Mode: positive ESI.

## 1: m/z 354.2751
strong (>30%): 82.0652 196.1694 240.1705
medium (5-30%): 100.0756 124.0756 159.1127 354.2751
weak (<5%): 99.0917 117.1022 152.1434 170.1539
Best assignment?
Ion C19H36N3O3+, likely [M+H]+ of C19H35N3O3; structure open. Elutes at 190 s.
Peak formulas, by exact mass: 354.2751: C19H36N3O3+ precursor; 240.1705: C12H22N3O2+; 196.1694: C12H22NO+; 170.1539: C10H20NO+; 124.0756: C7H10NO+; 100.0756: C5H10NO+; 99.0917: C5H11N2+; 82.0652: C5H8N+

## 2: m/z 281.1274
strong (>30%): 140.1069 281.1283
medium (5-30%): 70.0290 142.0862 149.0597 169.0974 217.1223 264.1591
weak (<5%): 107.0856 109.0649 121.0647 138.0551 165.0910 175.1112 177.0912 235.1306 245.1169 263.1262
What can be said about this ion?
By mass alone: 165.0910 C10H13O2+, 142.0862 C7H12NO2+, 140.1069 C8H14NO+, 138.0551 C7H8NO2+, 121.0647 C8H9O+, 109.0649 C7H9O+, 107.0856 C8H11+, 70.0290 C3H4NO+. No confident formula. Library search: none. Elutes at 175 s.

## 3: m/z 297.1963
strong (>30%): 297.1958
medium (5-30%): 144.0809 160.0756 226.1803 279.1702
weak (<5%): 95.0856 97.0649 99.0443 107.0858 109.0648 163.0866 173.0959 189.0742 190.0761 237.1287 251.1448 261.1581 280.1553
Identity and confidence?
Ion formula C19H25N2O+; adduct and structure open. This scan alone may not settle the call. Elutes at 185 s.

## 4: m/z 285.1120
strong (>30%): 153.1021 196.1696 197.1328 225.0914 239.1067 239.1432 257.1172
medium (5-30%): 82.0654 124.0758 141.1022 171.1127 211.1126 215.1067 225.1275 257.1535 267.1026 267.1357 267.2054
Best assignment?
Ion formula C17H17O4+; adduct and structure open. Elutes at 177 s.

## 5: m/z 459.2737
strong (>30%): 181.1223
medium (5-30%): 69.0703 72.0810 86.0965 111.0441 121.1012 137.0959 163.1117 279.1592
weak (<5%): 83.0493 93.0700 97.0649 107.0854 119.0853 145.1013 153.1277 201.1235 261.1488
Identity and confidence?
By mass alone: 163.1117 C11H15O+, 137.0959 C9H13O+, 111.0441 C6H7O2+, 86.0965 C5H12N+, 72.0810 C4H10N+, 69.0703 C5H9+. No confident formula. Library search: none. Elutes at 189 s.

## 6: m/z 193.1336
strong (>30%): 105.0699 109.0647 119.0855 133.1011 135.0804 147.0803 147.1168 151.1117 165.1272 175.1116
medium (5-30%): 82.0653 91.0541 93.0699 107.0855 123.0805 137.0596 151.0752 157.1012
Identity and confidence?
Ion formula probably C11H17N2O+. Elutes at 178 s.
Peak formulas, by exact mass: 151.1117: C10H15O+; 147.0803: C10H11O+; 135.0804: C9H11O+; 123.0805: C8H11O+; 119.0855: C9H11+; 109.0647: C7H9O+; 107.0855: C8H11+; 105.0699: C8H9+; 93.0699: C7H9+; 91.0541: C7H7+; 82.0653: C5H8N+

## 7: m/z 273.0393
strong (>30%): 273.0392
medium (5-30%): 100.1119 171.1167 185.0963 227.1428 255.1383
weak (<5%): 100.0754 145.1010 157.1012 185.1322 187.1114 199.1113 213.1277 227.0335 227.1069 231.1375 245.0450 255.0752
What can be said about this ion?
Ion formula probably C14H9O6+. Elutes at 176 s.

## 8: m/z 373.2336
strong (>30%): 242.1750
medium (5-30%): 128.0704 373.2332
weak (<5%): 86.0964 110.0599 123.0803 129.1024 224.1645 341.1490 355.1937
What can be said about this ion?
Ion formula probably C18H33N2O6+. Elutes at 182 s.
Peak formulas, by exact mass: 373.2332: C18H33N2O6+ precursor; 242.1750: C13H24NO3+; 129.1024: C6H13N2O+; 128.0704: C6H10NO2+
Candidates for C18H32N2O6 [M+H]+, with the chance of each: CCCC(C)(O)CC(C)(C)C(=O)NCCC(=O)N(CC(C)=O)CC(=O)O: 21%; CN(CCCCCCCCN(C)C(=O)CCC(=O)O)C(=O)CCC(=O)O: 5%; Bengamide E', CCC(C)C=CC(O)C(O)C(O)C(OC)C(=O)NC1CCCCNC1=O: 4%; COC(=O)CC(=O)N(C)CCCCCCCCN(C)C(=O)CC(=O)OC: 3%; none of these: 67%

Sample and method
Source given for the study: environmental samples
MS platform: Q Exactive
Preparation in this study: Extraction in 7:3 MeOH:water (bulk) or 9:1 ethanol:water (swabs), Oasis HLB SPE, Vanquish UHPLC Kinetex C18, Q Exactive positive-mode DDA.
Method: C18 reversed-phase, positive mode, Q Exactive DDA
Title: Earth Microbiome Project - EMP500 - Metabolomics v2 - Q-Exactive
